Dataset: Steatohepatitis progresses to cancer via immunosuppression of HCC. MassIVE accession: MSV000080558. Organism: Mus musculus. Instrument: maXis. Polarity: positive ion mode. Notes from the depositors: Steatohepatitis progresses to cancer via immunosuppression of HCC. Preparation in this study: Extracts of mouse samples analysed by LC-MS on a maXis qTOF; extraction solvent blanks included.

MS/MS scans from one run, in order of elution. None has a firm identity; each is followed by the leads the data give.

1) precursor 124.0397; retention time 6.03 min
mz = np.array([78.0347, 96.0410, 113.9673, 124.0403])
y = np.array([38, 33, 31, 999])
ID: Likely formula C6H5NO2 ([M+H]+, ion C6H6NO2+).

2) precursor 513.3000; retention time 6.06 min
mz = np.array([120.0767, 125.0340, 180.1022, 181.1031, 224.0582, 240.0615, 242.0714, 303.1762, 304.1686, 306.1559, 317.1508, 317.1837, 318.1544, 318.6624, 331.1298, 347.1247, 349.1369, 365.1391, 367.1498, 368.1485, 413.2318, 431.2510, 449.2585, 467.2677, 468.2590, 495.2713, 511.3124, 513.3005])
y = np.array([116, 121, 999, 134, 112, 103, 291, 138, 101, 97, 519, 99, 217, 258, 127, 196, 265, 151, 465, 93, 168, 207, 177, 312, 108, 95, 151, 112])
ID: By mass alone: 125.0340 C5H5N2O2+. Formula: undetermined. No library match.

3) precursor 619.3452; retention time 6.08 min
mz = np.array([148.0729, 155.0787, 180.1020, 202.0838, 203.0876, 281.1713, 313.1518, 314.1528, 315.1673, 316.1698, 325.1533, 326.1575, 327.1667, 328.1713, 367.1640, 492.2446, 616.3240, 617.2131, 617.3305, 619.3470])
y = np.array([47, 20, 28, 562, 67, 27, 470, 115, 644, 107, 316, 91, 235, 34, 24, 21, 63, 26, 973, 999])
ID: Ion formula probably C33H48N4NaO6+.

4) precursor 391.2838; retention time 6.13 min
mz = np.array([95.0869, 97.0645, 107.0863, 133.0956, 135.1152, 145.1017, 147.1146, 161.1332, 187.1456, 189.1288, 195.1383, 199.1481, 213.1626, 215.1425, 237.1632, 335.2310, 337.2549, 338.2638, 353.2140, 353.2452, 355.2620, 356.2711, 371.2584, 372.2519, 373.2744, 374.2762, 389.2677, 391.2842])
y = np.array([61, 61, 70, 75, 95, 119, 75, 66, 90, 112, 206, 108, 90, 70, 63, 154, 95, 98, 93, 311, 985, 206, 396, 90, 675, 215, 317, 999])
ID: Composition C24H39O4+; not identified further. A better scan would help confirm this.

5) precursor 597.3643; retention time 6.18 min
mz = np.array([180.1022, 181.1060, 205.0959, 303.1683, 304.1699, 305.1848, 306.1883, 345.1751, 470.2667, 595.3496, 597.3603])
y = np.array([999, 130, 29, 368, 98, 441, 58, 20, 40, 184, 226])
ion = ["C10H14NO2+", "", "", "C12H23N4O5+", "", "", "", "", "", "", "C33H49N4O6+ precursor"]
ID: Tentatively Stercobilinogen, CCC1C(=O)NC(Cc2[nH]c(Cc3[nH]c(CC4NC(=O)C(C)C4CC)c(C)c3CCC(=O)O)c(CCC(=O)O)c2C)C1C (C33H48N4O6, [M+H]+).
Candidates for C33H48N4O6 [M+H]+, with the chance of each: Stercobilinogen, CCC1C(=O)NC(Cc2[nH]c(Cc3[nH]c(CC4NC(=O)C(C)C4CC)c(C)c3CCC(=O)O)c(CCC(=O)O)c2C)C1C, p=0.55; other, p=0.45

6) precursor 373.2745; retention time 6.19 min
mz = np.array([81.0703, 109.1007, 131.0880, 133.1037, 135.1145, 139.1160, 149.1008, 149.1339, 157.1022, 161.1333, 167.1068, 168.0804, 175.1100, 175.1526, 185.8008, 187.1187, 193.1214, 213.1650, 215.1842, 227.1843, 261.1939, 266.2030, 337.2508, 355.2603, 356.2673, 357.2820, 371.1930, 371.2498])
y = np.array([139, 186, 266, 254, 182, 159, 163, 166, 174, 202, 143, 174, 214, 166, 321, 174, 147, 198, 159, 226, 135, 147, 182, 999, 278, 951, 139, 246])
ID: By mass alone: 161.1333 C12H17+, 157.1022 C12H13+, 109.1007 C8H13+, 81.0703 C6H9+. Formula: undetermined. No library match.

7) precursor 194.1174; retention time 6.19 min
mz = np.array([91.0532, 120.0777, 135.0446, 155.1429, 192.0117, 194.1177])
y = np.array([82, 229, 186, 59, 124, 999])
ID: Composition C11H16NO2+; not identified further.

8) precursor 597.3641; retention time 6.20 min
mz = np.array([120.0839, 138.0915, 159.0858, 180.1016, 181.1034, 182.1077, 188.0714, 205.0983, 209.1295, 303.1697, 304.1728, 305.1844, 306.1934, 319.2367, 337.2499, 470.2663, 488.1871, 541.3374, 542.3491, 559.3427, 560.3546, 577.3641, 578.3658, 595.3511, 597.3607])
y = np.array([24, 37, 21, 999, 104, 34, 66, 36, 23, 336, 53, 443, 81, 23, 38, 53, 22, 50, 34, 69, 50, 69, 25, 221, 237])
ion = ["", "", "", "C10H14NO2+", "", "", "C11H10NO2+", "", "", "C17H23N2O3+", "", "", "C14H28NO6+", "", "", "C26H36N3O5+ (C7H13NO lost)", "", "C30H45N4O5+ (C3H4O lost)", "", "", "", "", "", "", "C33H49N4O6+ precursor"]
ID: Tentatively Stercobilinogen, CCC1C(=O)NC(Cc2[nH]c(Cc3[nH]c(CC4NC(=O)C(C)C4CC)c(C)c3CCC(=O)O)c(CCC(=O)O)c2C)C1C (C33H48N4O6, [M+H]+).
Candidates for C33H48N4O6 [M+H]+, with the chance of each: Stercobilinogen, CCC1C(=O)NC(Cc2[nH]c(Cc3[nH]c(CC4NC(=O)C(C)C4CC)c(C)c3CCC(=O)O)c(CCC(=O)O)c2C)C1C, p=0.52; other, p=0.48

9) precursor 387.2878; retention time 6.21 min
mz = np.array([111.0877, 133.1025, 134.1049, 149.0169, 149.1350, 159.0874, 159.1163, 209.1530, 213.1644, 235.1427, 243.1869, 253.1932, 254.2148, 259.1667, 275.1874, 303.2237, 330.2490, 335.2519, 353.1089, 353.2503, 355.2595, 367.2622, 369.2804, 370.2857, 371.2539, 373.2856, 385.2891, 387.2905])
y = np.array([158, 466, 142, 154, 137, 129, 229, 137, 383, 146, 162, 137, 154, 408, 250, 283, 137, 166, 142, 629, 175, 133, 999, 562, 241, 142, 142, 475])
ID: Ion formula probably C25H39O3+.

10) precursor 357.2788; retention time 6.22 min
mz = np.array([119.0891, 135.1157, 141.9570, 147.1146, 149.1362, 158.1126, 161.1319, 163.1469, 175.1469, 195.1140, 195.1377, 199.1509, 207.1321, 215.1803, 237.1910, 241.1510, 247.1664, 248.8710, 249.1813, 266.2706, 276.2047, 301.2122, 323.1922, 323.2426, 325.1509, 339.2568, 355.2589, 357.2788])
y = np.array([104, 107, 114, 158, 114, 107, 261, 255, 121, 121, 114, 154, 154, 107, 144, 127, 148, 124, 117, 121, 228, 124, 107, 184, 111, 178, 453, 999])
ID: Composition C24H37O2+; not identified further. A better scan would help confirm this. Much of the strong signal is not assigned to this ion.

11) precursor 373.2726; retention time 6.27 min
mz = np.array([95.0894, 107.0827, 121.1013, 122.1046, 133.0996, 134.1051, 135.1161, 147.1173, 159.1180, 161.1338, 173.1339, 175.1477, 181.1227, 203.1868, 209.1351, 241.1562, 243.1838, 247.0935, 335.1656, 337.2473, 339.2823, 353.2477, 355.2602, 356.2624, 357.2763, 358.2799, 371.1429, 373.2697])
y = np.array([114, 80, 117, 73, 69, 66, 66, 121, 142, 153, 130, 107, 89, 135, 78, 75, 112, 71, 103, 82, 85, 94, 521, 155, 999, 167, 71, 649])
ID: By mass alone: 173.1339 C13H17+, 161.1338 C12H17+, 159.1180 C12H15+, 147.1173 C11H15+, 121.1013 C9H13+. Formula: undetermined. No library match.

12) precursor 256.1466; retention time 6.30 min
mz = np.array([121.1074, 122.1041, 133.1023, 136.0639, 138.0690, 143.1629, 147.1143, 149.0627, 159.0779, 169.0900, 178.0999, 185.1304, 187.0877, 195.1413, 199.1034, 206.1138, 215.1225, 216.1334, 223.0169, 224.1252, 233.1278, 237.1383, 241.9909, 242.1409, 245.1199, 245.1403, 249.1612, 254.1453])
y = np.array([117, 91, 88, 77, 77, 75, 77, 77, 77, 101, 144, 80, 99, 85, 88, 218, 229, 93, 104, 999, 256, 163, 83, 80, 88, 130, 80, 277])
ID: Precursor loses C6H6 to 178.0999. By mass alone: 133.1023 C10H13+. Formula: undetermined. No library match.

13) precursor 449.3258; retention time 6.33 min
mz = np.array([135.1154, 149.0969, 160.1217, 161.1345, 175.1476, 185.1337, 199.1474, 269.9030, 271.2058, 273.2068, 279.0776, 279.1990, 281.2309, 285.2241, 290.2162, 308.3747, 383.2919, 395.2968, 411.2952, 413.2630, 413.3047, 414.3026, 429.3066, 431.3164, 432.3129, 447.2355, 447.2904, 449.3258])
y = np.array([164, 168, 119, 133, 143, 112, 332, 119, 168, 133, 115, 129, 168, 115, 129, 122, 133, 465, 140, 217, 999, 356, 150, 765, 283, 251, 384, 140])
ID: Composition C27H45O5+; not identified further.

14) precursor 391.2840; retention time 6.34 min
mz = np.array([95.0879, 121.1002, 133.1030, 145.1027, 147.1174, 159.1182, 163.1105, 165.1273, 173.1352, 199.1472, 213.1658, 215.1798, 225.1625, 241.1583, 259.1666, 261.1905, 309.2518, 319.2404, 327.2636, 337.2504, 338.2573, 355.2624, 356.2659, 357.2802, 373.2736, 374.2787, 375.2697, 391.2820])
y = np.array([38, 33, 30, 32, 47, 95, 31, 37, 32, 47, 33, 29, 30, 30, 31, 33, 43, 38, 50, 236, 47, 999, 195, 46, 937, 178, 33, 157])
ion = ["", "", "", "", "C11H15+", "C12H15+", "", "", "", "", "", "", "", "", "", "", "", "", "", "", "", "C24H35O2+ (2 H2O lost)", "", "", "C24H37O3+ (H2O lost)", "", "", "C24H39O4+ precursor"]
ID: Composition C24H39O4+; not identified further. A better scan would help confirm this.

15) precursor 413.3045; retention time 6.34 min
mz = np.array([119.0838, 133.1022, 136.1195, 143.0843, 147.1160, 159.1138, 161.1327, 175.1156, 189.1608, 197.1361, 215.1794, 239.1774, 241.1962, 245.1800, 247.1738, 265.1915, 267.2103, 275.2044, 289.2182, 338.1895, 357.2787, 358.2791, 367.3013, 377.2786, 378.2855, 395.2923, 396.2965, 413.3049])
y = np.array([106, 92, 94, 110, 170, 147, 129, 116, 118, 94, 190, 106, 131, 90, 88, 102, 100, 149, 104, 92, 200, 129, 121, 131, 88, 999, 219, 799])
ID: Composition C27H41O3+; not identified further.

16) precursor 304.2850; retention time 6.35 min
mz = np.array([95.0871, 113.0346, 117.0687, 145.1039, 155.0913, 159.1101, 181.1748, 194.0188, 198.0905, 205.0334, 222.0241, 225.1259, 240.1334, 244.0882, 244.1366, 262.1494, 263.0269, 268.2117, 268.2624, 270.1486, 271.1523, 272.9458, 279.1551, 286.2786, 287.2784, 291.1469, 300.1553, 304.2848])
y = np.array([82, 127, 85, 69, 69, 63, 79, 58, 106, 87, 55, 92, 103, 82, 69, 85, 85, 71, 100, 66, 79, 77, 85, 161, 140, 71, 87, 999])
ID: Ion formula probably C17H38NO3+. A better scan would help confirm this.

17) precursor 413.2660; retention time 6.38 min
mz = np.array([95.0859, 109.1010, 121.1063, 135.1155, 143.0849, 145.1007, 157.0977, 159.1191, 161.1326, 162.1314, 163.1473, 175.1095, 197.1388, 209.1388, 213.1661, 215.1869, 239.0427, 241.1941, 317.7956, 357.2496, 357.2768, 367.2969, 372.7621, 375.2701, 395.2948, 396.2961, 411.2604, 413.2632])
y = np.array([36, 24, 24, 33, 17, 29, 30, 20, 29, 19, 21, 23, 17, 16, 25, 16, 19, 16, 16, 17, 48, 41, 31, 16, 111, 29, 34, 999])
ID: By mass alone: 161.1326 C12H17+, 157.0977 C7H13N2O2+, 145.1007 C11H13+, 109.1010 C8H13+, 95.0859 C7H11+. Formula: undetermined. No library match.

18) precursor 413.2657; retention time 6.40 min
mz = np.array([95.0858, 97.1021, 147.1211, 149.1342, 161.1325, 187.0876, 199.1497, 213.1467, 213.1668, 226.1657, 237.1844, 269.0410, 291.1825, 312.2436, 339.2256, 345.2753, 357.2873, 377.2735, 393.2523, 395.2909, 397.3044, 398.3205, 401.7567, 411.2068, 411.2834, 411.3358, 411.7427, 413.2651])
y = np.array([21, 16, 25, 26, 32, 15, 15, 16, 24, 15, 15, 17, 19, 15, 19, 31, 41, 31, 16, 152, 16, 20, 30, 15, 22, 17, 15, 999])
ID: Ion formula probably C24H38NaO4+. A better scan would help confirm this.

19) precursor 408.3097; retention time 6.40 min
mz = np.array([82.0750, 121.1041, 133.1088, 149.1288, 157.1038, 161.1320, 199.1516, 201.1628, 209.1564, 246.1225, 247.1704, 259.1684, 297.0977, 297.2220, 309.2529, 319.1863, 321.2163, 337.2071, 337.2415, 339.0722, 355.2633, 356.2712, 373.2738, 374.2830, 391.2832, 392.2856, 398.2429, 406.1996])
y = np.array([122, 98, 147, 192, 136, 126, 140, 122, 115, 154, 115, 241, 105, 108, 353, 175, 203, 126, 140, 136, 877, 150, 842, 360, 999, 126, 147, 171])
ion = ["", "", "", "", "", "C12H17+", "", "", "", "", "C16H23O2+ (C8H19NO2 lost)", "", "", "C21H29O+ (C3H13NO3 lost)", "", "", "", "", "", "", "C24H35O2+ (2 H2O + NH3 lost)", "C24H36O2+•", "C24H37O3+ (H2O + NH3 lost)", "C24H38O3+•", "C24H39O4+ (NH3 lost)", "", "", ""]
ID: Likely formula C24H38O4 ([M+NH4]+, ion C24H42NO4+).
Candidates for C24H38O4 [M+NH4]+, with the chance of each: 3a,7k-chenodeoxy-cholic-acid, CC(CCC(=O)O)C1CCC2C3C(=O)CC4CC(O)CCC4(C)C3CCC12C, p=0.22; 12-Ketolithocholic acid, CC(CCC(=O)O)C1CCC2C3CCC4CC(O)CCC4(C)C3CC(=O)C12C, p=0.08; CC(CCC(=O)O)C1CCC2C3CC(=O)C4CC(O)CCC4(C)C3CCC12C, p=0.03; other, p=0.67
